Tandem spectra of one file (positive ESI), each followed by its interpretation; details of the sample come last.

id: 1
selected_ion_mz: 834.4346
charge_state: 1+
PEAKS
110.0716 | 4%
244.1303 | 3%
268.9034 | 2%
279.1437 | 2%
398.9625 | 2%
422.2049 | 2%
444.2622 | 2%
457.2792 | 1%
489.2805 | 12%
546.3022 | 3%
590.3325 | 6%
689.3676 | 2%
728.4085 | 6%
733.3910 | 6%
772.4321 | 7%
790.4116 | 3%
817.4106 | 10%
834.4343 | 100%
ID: Best ion formula, uncertain: C36H61N9NaO12+. This ion alone may not settle the call. Confidence 0.72. RT 2.1 min.
Peaks: 110.0716 C5H8N3+ | 689.3676 C28H54N6NaO12+ | 733.3910 C34H53N8O10+ | 772.4321 C35H59N9NaO9+ (loss of CH2O3) | 834.4343 C36H61N9NaO12+ (precursor)

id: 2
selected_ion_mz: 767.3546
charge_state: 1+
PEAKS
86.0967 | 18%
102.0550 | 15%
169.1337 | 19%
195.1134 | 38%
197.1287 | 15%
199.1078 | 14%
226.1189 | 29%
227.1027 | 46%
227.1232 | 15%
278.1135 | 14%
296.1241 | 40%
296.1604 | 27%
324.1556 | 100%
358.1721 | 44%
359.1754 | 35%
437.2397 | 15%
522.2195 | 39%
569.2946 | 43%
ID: C33H51N8O13+; most likely C33H50N8O13 as [M+H]+. No structure assigned. A better scan would help confirm this. Confidence 0.78. RT 2.1 min.
Peaks: 86.0967 C5H12N+ | 102.0550 C4H8NO2+ | 169.1337 C9H17N2O+ | 195.1134 C10H15N2O2+ | 197.1287 C10H17N2O2+ | 199.1078 C9H15N2O3+ | 226.1189 C10H16N3O3+ | 227.1027 C10H15N2O4+ | 278.1135 C13H16N3O4+ | 296.1241 C13H18N3O5+ | 296.1604 C14H22N3O4+ | 359.1754 C23H23N2O2+

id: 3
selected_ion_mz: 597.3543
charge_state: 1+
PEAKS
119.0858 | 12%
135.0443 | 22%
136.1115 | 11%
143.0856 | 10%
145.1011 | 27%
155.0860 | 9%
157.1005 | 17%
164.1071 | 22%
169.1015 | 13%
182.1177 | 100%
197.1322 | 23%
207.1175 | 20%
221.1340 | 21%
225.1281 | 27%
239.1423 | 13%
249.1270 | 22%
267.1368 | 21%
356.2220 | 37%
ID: Best ion formula, uncertain: C34H49N2O7+. Confidence 0.63. RT 4.2 min.
Peaks: 119.0858 C9H11+ | 135.0443 C8H7O2+ | 136.1115 C9H14N+ | 143.0856 C11H11+ | 145.1011 C11H13+ | 155.0860 C12H11+ | 157.1005 C12H13+ | 164.1071 C10H14NO+ | 169.1015 C13H13+ | 182.1177 C10H16NO2+ | 197.1322 C15H17+ | 207.1175 C16H15+ | 225.1281 C16H17O+ | 239.1423 C17H19O+ | 249.1270 C18H17O+ | 356.2220 C22H30NO3+

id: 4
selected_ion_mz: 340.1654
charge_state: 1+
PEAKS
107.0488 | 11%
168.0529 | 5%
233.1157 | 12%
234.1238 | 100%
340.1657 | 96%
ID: C19H22N3O3+; most likely C19H21N3O3 as [M+H]+. No structure assigned. Confidence 0.80. RT 3.1 min.
Peaks: 107.0488 C7H7O+ | 233.1157 C12H15N3O2+• | 234.1238 C12H16N3O2+ | 340.1657 C19H22N3O3+ (precursor)

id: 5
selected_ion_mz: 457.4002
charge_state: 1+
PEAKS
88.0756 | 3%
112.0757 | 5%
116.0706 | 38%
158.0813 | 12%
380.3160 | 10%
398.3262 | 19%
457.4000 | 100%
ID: The ion is C26H53N2O4+. A better scan would help confirm this. Confidence 0.97. RT 5.2 min.
Peaks: 88.0756 C4H10NO+ | 112.0757 C6H10NO+ | 116.0706 C5H10NO2+ | 158.0813 C7H12NO3+ | 380.3160 C23H42NO3+ (loss of C3H11NO) | 398.3262 C23H44NO4+ (loss of C3H9N) | 457.4000 C26H53N2O4+ (precursor)

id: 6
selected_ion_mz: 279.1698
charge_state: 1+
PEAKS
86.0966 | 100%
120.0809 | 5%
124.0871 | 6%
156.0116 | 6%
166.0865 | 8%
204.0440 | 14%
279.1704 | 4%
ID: Tentatively H-Leu-Phe-OH, CC(C)CC(N)C(=O)NC(Cc1ccccc1)C(=O)O or a related isomer (C15H22N2O3, [M+H]+). Class: Carboxylic acids and derivatives. Confidence 0.50. RT 2.2 min.
Ranked candidates for C15H22N2O3 [M+H]+: 0.16 H-Ile-Phe, CCC(C)C(N)C(=O)NC(Cc1ccccc1)C(=O)O | 0.12 H-Leu-Phe-OH, CC(C)CC(N)C(=O)NC(Cc1ccccc1)C(=O)O | 0.72 none of these
Peaks: 86.0966 C5H12N+ | 120.0809 C8H10N+ | 166.0865 C9H12NO2+ | 279.1704 C15H23N2O3+ (precursor)

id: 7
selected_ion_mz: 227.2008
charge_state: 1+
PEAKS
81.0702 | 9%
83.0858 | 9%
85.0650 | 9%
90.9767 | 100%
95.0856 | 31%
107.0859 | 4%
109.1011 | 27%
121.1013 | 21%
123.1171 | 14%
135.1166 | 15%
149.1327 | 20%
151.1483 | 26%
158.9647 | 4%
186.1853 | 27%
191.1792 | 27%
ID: C14H27O2+; most likely C14H26O2 as [M+H]+. No structure assigned. Confidence 0.93. RT 4.9 min.
Peaks: 81.0702 C6H9+ | 83.0858 C6H11+ | 85.0650 C5H9O+ | 95.0856 C7H11+ | 107.0859 C8H11+ | 109.1011 C8H13+ | 121.1013 C9H13+ | 123.1171 C9H15+ | 149.1327 C11H17+ (loss of C3H10O2) | 151.1483 C11H19+ (loss of C3H8O2) | 191.1792 C14H23+ (loss of 2 H2O)

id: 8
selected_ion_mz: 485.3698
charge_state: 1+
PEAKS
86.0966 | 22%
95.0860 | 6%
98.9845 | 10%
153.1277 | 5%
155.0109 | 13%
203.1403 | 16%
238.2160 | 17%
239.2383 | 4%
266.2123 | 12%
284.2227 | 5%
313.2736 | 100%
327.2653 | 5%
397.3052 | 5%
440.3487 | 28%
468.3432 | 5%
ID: C25H49N4O5+; most likely C25H45N3O5 as [M+NH4]+. No structure assigned. Class: Peptidomimetics. Confidence 0.89. RT 5.1 min.
Ranked candidates for C25H45N3O5 [M+NH4]+: 0.13 CCCCCCCC1CC(=O)NC(CC(C)C)C(=O)NC(CC(C)C)C(=O)NC(C)C(=O)O1 (in silico) | 0.06 CCCCCCCC1CC(=O)NC(CC(C)C)C(=O)NC(C)C(=O)NC(CC(C)C)C(=O)O1 (in silico) | 0.81 none of these
Peaks: 86.0966 C5H12N+ | 95.0860 C7H11+ | 153.1277 C10H17O+ | 238.2160 C15H28NO+ | 266.2123 C16H28NO2+ | 284.2227 C16H30NO3+ | 313.2736 C19H37O3+ | 327.2653 C18H35N2O3+ | 397.3052 C22H41N2O4+ (loss of C3H8N2O) | 440.3487 C24H46N3O4+ (loss of CH3NO) | 468.3432 C25H46N3O5+ (loss of NH3)

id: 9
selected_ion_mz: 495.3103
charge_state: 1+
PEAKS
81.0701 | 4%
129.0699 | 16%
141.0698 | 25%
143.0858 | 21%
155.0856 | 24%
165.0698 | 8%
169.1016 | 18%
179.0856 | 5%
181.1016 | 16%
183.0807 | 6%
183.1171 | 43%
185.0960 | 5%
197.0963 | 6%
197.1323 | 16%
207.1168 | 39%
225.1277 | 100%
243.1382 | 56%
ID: Best ion formula, uncertain: C31H43O5+. Confidence 0.51. RT 5.5 min.
Peaks: 81.0701 C6H9+ | 129.0699 C10H9+ | 141.0698 C11H9+ | 143.0858 C11H11+ | 155.0856 C12H11+ | 165.0698 C13H9+ | 169.1016 C13H13+ | 179.0856 C14H11+ | 181.1016 C14H13+ | 183.0807 C13H11O+ | 183.1171 C14H15+ | 185.0960 C13H13O+ | 197.0963 C14H13O+ | 197.1323 C15H17+ | 207.1168 C16H15+ | 225.1277 C16H17O+ | 243.1382 C16H19O2+

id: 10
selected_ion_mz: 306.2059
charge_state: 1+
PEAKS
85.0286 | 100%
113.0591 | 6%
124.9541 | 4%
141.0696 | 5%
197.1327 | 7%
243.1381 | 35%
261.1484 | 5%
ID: Tentative formulas, best first: C18H28NO3+, score 0.75. Top candidate: [M+H]+ of C18H27NO3. Assuming C18H28NO3+: fragment formulas: 261.1484 C16H21O3+, 243.1381 C16H19O2+, 197.1327 C15H17+, 141.0696 C11H9+, 113.0591 C6H9O2+, 85.0286 C4H5O2+. RT 4.2 min.

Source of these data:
Organisms in the study include: Pseudomonas, Bacillus
Acquired on: Q Exactive
Medium: LB
Time: 24 hours
Dataset: Pseud Bac timecourse
